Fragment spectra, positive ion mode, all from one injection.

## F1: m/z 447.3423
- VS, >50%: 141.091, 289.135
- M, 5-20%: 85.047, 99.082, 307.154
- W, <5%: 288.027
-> Tentative composition C28H47O4+. Some main peaks are unassigned, so the spectrum may be mixed. tR 45.1 min.

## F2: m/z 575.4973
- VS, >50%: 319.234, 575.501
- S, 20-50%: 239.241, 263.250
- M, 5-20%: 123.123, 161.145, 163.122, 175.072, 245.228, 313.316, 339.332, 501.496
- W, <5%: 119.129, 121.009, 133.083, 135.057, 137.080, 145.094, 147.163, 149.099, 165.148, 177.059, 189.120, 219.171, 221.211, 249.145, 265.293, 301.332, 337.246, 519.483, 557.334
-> The ion is C37H67O4+. A better scan would help confirm this. Some main peaks are unassigned, so the spectrum may be mixed. tR 45.2 min.

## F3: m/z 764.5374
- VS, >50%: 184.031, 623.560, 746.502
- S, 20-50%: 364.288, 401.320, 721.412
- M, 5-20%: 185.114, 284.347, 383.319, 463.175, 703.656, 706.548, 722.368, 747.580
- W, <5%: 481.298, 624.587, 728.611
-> Tentative composition C40H79NO10P+. tR 44.8 min.

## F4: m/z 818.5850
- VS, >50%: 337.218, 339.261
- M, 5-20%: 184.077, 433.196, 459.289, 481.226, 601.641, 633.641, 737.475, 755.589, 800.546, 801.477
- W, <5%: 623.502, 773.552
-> Tentative composition C44H85NO10P+. A better scan would help confirm this. Some main peaks are unassigned, so the spectrum may be mixed. tR 40.8 min.

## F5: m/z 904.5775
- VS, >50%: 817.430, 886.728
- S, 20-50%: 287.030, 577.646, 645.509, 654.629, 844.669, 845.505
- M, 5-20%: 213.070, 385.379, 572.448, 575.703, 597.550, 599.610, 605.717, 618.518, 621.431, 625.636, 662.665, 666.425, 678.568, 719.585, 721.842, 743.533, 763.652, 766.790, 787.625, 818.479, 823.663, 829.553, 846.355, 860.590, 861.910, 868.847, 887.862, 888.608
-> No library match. Formula: undetermined. Losses from the precursor: CO2 to 860.590, C3H9N to 845.505. tR 45.3 min.

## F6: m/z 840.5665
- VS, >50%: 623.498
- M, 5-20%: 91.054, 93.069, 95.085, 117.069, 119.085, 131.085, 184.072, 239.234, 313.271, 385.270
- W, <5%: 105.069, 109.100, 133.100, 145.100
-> Likely formula C46H82NO10P ([M+H]+, ion C46H83NO10P+). tR 42.7 min.
Fragment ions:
  91.054: C7H7+
  93.069: C7H9+
  95.085: C7H11+
  105.069: C8H9+
  109.100: C8H13+
  117.069: C9H9+
  119.085: C9H11+
  131.085: C10H11+
  133.100: C10H13+
  145.100: C11H13+
  184.072: C5H15NO4P+
  313.271: C19H37O3+

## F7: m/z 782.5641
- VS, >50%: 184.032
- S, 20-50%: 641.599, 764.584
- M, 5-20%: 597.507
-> Tentative composition C44H81NO8P+. tR 44.2 min.

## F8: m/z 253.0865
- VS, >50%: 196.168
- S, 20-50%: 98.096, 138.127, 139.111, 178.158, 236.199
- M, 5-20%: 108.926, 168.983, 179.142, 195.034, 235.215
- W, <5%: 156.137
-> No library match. Formula: undetermined. By mass alone: 139.111 C9H15O+, 98.096 C6H12N+. tR 41.2 min.

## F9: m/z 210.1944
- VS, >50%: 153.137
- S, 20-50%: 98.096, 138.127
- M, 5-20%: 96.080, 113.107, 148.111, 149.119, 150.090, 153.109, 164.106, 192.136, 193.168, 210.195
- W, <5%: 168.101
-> Likely formula C12H23N3 ([M+H]+, ion C12H24N3+). tR 42.8 min.
Fragment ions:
  96.080: C6H10N+ loss of C6H14N2
  98.096: C6H12N+ loss of C6H12N2
  113.107: C6H13N2+ loss of C6H11N
  138.127: C9H16N+ loss of C3H8N2
  149.119: C10H15N+•
  153.137: C9H17N2+ loss of C3H7N
  193.168: C12H21N2+ loss of NH3
  210.195: precursor

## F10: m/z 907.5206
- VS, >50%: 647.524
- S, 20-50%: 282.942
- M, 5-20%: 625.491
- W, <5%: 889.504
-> Likely formula C47H81O13P ([M+Na]+, ion C47H81NaO13P+). A better scan would help confirm this. tR 42.8 min.

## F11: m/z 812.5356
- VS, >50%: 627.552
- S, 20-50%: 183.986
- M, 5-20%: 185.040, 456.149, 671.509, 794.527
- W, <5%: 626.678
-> Likely the lipid PC 34:2;O2 (C42H80NO10P, [M+Na]+). This ion alone may not settle the call. tR 40.7 min.
Fragment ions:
  185.040: C6H10NaO5+
  627.552: C38H75O6+ loss of C4H5NNaO4P
  671.509: C40H73NaO4P+ loss of C2H7NO6
  794.527: C42H78NNaO9P+ loss of H2O

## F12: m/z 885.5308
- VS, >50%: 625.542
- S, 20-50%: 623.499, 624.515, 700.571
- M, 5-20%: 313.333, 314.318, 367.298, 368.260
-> Likely the lipid PI 38:6 (C47H79O13P, [M+H]+). The selected precursor is its M+2 isotope peak. tR 40.8 min.

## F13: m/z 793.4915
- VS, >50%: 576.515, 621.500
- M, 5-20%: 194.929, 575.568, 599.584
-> The ion is C42H75NaO10P+. A better scan would help confirm this. tR 43.3 min.

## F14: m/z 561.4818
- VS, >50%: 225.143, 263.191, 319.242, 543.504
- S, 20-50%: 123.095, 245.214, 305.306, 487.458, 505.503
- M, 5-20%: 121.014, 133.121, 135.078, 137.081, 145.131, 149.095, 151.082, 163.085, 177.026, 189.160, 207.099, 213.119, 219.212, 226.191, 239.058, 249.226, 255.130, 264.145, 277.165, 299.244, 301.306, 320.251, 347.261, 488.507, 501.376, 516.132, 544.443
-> The ion is C36H65O4+. A better scan would help confirm this. Some main peaks are unassigned, so the spectrum may be mixed. tR 40.6 min.

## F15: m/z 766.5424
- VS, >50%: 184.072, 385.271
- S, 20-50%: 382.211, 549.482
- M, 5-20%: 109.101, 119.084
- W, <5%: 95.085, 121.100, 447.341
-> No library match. Formula: undetermined. By mass alone: 119.084 C9H11+, 109.101 C8H13+. tR 43.5 min.

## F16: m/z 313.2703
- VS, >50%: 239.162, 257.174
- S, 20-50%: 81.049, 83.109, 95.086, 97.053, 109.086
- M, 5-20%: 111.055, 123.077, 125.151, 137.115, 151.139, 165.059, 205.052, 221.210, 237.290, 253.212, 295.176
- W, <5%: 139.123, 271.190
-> The ion is C19H37O3+. A better scan would help confirm this. Some main peaks are unassigned, so the spectrum may be mixed. tR 43.9 min.

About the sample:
Source: Mus musculus
Preparation in this study: Modified Folch chloroform-methanol-water extraction; lipid layer in methanol; nanoUPLC HSS T3 column, 90 min gradient; Velos Orbitrap, HCD and CID, positive mode.
Method: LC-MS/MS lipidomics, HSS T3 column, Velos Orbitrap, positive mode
Strain: C57BL/6J
Material: lung
Data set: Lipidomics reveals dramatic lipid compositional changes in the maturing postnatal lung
